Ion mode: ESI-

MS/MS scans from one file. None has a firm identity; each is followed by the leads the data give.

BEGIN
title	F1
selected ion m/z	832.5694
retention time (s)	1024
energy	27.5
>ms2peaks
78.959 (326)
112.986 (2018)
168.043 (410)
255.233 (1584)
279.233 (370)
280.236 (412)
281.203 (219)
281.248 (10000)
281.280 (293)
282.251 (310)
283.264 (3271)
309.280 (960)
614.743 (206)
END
Tentative composition C42H84NNaO11P-. This ion alone may not settle the call.

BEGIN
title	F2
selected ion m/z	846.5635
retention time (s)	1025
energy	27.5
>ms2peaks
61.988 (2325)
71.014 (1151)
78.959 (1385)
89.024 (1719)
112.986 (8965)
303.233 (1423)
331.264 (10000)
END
Tentative composition C46H82NNaO9P-. This ion alone may not settle the call.

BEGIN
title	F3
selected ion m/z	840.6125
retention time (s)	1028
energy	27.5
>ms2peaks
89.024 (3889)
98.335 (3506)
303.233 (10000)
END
Fragment formulas: 303.233 C20H31O2-, 89.024 C3H5O3-. Tentative composition C47H87NO9P-.

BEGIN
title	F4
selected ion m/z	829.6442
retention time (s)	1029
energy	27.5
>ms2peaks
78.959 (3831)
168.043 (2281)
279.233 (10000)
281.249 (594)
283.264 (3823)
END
Tentatively the lipid SM 39:2;O2 (C44H87N2O6P, [M+CH3COO]-).

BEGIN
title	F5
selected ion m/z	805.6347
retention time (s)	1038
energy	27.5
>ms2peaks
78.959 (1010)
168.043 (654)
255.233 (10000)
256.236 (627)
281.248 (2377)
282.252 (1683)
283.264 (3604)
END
Likely the lipid SM 38:1;O2 (C43H87N2O6P, [M+HCOO]-). The selected precursor is its M+2 isotope peak.

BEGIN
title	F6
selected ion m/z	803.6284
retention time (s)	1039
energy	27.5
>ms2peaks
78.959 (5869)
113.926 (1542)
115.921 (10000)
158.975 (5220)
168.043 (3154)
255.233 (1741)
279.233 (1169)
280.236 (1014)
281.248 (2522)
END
Composition C44H88N2O8P-; not identified further. Some main peaks are unassigned, so the spectrum may be mixed.

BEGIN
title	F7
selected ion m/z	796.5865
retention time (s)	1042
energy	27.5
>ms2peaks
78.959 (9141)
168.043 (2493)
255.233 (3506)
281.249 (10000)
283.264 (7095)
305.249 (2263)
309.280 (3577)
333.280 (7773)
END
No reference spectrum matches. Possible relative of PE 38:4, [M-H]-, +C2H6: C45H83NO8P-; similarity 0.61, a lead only. No formula scored well.

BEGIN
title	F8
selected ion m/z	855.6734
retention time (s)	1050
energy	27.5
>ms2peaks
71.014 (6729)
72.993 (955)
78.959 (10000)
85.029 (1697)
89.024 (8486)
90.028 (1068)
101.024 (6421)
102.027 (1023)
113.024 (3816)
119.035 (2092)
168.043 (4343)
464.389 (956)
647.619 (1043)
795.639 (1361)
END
Tentative composition C49H92NO10-. The selected precursor is its M+1 isotope peak.

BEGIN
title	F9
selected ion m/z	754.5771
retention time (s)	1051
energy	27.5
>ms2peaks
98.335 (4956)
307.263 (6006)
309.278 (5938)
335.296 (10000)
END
Ion C43H81NO7P-, likely [M-H]- of C43H82NO7P; structure open.

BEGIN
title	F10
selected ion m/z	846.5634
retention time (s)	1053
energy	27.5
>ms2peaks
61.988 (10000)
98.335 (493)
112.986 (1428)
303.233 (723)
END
Tentative composition C46H82NNaO9P-. This ion alone may not settle the call.

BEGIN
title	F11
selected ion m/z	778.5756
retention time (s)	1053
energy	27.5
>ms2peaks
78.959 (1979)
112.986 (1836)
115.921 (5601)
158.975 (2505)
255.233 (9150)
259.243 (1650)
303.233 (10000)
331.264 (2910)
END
Main product ions: 303.233 C20H31O2-, 255.233 C16H31O2-. Ion C45H81NO7P-, likely [M-H]- of C45H82NO7P; structure open.

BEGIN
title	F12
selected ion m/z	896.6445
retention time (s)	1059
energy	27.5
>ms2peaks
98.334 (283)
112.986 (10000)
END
Likely the lipid HexCer 40:1;O2 (C46H89NO8, [M+CF3COO]-). This ion alone may not settle the call.

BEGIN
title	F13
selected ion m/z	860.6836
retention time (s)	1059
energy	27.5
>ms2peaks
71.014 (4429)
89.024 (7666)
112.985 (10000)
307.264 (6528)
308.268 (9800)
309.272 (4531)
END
Tentative composition C48H94NO11-. Some main peaks are unassigned, so the spectrum may be mixed.

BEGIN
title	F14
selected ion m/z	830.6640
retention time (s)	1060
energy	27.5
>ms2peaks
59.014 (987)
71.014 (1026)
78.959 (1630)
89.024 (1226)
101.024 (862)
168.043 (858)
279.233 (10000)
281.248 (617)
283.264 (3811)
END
Tentative composition C47H93NO8P-.
Possible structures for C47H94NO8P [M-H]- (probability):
- CCCCCCCCCCCCCCCCCCCCCCCC(=O)NCCOP(=O)(O)OCC(O)COC(=O)CCCCCCCCCCCCCCCCC 0.10
- PE-NMe2(18:0/22:0), CCCCCCCCCCCCCCCCCCCCCC(=O)OC(COC(=O)CCCCCCCCCCCCCCCCC)COP(=O)(O)OCCN(C)C 0.03
- other 0.87

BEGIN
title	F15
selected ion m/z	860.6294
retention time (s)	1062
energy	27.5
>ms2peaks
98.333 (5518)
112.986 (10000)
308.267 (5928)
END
Tentative composition C47H89NO10P-. The selected precursor is its M+2 isotope peak.

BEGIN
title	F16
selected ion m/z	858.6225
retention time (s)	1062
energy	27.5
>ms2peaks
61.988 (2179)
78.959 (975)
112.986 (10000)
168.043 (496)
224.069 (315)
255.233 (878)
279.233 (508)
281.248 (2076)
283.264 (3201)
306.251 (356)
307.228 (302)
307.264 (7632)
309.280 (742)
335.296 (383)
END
Fragments: 307.264 C20H35O2-, 283.264 C18H35O2-. Composition C47H89NO10P-; not identified further.

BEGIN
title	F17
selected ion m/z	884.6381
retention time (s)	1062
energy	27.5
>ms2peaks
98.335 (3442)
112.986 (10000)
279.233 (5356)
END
Tentative composition C49H91NO10P-. Some main peaks are unassigned, so the spectrum may be mixed.

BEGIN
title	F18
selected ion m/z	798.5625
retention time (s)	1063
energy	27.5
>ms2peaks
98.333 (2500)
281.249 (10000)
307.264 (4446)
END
Likely the lipid PE O-36:1 (C41H82NO7P, [M-H+HCOONa]-). This ion alone may not settle the call.

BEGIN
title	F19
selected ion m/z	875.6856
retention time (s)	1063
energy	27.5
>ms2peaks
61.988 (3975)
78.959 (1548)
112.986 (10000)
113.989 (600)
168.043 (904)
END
Tentative composition C48H96N2O9P-. Some main peaks are unassigned, so the spectrum may be mixed.

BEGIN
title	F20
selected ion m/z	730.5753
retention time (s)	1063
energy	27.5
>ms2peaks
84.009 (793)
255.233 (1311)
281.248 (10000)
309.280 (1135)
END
Fragment formulas: 281.248 C18H33O2-, 255.233 C16H31O2-. Likely the lipid PE O-36:1 (C41H82NO7P, [M-H]-).

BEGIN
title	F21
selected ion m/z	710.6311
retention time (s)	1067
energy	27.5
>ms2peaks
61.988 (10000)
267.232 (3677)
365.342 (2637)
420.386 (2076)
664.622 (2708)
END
Peaks explained: 365.342 C24H45O2-, 267.232 C17H31O2-. Tentative composition C43H84NO6-. Likely class: Sphingolipids.

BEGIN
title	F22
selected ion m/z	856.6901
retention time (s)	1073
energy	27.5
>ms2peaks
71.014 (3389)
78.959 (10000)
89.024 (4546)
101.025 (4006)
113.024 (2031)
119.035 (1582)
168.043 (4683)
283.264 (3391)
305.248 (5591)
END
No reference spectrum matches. No formula scored well.

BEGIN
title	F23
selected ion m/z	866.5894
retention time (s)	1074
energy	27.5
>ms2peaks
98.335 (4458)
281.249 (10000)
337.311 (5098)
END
Likely the lipid PE 40:2 (C45H86NO8P, [M-H+HCOONa]-). This ion alone may not settle the call.

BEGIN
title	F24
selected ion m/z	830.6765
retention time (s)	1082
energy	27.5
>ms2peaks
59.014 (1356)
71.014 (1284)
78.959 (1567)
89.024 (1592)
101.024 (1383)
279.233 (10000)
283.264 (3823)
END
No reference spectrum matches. No formula scored well.

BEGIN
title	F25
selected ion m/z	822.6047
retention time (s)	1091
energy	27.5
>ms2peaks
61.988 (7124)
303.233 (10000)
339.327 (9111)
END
Composition C47H85NO8P-; not identified further.

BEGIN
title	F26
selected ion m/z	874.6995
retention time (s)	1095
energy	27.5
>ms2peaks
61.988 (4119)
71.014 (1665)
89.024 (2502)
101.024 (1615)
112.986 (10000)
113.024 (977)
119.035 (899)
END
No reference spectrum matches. No formula scored well.

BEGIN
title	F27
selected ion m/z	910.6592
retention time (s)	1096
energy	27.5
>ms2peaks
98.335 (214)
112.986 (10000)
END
[M+CF3COO]- of HexCer 41:1;O2, C47H91NO8. This ion alone may not settle the call.

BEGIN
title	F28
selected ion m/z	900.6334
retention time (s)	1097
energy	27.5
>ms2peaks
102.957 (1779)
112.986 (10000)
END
Tentative composition C47H92NNaO11P-. This ion alone may not settle the call.

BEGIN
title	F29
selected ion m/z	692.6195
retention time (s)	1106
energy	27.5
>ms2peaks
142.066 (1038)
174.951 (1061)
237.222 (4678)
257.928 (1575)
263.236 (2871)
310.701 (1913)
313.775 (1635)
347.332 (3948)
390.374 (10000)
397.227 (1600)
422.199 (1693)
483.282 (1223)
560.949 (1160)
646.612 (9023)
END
Main product ions: 390.374 C26H48NO-, 347.332 C24H43O-, 237.222 C16H29O-, 142.066 C10H8N-. Composition C43H82NO5-; not identified further.
